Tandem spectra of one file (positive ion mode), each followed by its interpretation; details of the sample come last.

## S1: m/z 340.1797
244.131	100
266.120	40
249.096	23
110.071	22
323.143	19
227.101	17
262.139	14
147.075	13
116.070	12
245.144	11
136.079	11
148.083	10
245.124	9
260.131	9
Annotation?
[M+H]+ of C18H21N5O2; best candidate, uncertain: Alogliptin, Cn1c(=O)cc(N2CCCC(N)C2)n(Cc2ccccc2C#N)c1=O. This scan alone may not settle the call. Observed at 1.9 min.
Peaks:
- 244.131 = C15H18NO2+
- 116.070 = C5H10NO2+
- 110.071 = C5H8N3+
Structure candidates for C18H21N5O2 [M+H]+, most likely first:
- Alogliptin, Cn1c(=O)cc(N2CCCC(N)C2)n(Cc2ccccc2C#N)c1=O, p=51%
- none of these, p=49%

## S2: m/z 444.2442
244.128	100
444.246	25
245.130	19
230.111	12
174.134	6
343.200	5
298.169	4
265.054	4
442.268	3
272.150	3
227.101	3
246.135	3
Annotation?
Ion C19H34N5O7+, likely [M+H]+ of C19H33N5O7; structure open. Observed at 1.8 min.
Peaks:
- 444.246 = C19H34N5O7+ (precursor)
- 298.169 = C9H24N5O6+
- 244.128 = C10H18N3O4+
- 174.134 = C6H16N5O+
Structure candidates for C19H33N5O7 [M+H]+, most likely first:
- CCC(C)C(NC(=O)C(N)CO)C(=O)N1CCCC1C(=O)NC(CCC(N)=O)C(=O)O (in silico), p=9%
- CC(C)CC(NC(=O)C(N)CO)C(=O)N1CCCC1C(=O)NC(CCC(N)=O)C(=O)O (in silico), p=6%
- none of these, p=85%

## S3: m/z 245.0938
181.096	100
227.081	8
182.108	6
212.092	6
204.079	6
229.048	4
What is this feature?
Ion C10H17N2O3S+, likely [M+H]+ of C10H16N2O3S; structure open. This scan alone may not settle the call. Observed at 0.8 min.
Peaks:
- 181.096 = C9H13N2O2+

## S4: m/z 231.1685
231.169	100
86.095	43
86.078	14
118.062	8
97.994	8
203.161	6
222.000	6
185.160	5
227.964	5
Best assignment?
Ion C11H23N2O3+, likely [M+H]+ of C11H22N2O3; structure open. Observed at 1.1 min.
Peaks:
- 231.169 = C11H23N2O3+ (precursor)
- 86.095 = C5H12N+
Structure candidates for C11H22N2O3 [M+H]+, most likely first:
- H-Ile-Val-OH, CCC(C)C(N)C(=O)NC(C(=O)O)C(C)C, p=17%
- Leucylvaline, CC(C)CC(N)C(=O)NC(C(=O)O)C(C)C, p=8%
- none of these, p=75%

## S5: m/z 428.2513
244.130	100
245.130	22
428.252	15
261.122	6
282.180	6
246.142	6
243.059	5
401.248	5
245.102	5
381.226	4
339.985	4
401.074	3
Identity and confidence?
Ion C19H34N5O6+, likely [M+H]+ of C19H33N5O6; structure open. This scan alone may not settle the call. Observed at 1.8 min.
Peaks:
- 428.252 = C19H34N5O6+ (precursor)
- 282.180 = C14H24N3O3+
- 246.142 = C10H20N3O4+
- 245.102 = C11H17O6+
- 244.130 = C10H18N3O4+
- 243.059 = C9H11N2O6+
Structure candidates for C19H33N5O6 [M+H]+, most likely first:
- CCC(C)C(NC(=O)C(C)N)C(=O)N1CCCC1C(=O)NC(CCC(N)=O)C(=O)O (in silico), p=13%
- CC(C)CC(NC(=O)C(C)N)C(=O)N1CCCC1C(=O)NC(CCC(N)=O)C(=O)O (in silico), p=8%
- none of these, p=79%

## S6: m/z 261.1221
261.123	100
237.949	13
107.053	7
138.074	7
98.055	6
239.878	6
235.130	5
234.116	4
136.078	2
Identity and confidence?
The ion is C14H17N2O3+. This scan alone may not settle the call. Observed at 1.1 min.

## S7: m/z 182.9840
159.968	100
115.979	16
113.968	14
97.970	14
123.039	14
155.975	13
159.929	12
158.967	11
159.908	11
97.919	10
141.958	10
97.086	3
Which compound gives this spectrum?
Reads as inorganic or metal-containing ion. This scan alone may not settle the call. Observed at 1.5 min.

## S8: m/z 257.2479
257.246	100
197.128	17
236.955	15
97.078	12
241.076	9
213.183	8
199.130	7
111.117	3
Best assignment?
Ion formula probably C16H33O2+. This scan alone may not settle the call. Observed at 1.5 min.

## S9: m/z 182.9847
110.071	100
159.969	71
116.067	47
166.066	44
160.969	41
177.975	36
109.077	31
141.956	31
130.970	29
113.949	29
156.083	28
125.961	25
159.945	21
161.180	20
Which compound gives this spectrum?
Reads as inorganic or metal-containing ion. This scan alone may not settle the call. Observed at 0.8 min.

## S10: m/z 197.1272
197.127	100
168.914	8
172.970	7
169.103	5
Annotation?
Ion formula probably C10H17N2O2+. This scan alone may not settle the call. Observed at 1.8 min.

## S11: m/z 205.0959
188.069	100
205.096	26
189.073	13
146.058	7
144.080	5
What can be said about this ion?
[M+H]+ of C11H12N2O2, probably Tryptophan, NC(Cc1c[nH]c2ccccc12)C(=O)O. Observed at 1.4 min.
Peaks:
- 205.096 = C11H13N2O2+ (precursor)
- 188.069 = C11H10NO2+
- 146.058 = C9H8NO+
- 144.080 = C10H10N+
Structure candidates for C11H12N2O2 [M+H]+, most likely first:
- Tryptophan, NC(Cc1c[nH]c2ccccc12)C(=O)O, p=83%
- none of these, p=17%

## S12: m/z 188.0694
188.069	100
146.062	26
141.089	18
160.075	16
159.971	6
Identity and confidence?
Ion formula probably C11H10NO2+. Observed at 0.9 min.

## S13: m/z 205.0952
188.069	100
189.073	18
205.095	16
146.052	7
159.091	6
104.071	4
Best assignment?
[M+H]+ of C11H12N2O2, probably Tryptophan, NC(Cc1c[nH]c2ccccc12)C(=O)O. Observed at 0.8 min.
Peaks:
- 205.095 = C11H13N2O2+ (precursor)
- 188.069 = C11H10NO2+
- 159.091 = C10H11N2+ tryptophan immonium
Structure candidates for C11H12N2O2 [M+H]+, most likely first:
- Tryptophan, NC(Cc1c[nH]c2ccccc12)C(=O)O, p=76%
- none of these, p=24%

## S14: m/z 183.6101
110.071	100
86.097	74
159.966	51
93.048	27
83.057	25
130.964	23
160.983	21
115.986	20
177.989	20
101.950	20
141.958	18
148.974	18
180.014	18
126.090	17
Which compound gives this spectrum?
Reads as inorganic or metal-containing ion. This scan alone may not settle the call. Observed at 0.9 min.

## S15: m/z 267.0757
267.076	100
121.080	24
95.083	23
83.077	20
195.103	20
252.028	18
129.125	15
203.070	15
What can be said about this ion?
The ion is C10H16N2NaO3S+. Another ion of the same compound would help confirm this. Observed at 0.8 min.

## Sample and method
Sample origin: Staphylococcus aureus
MS platform: maXis
Study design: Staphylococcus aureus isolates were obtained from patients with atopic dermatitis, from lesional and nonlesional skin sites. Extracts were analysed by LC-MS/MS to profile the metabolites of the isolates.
Material: bacterial isolate extract
Clinical group: atopic dermatitis
Extract: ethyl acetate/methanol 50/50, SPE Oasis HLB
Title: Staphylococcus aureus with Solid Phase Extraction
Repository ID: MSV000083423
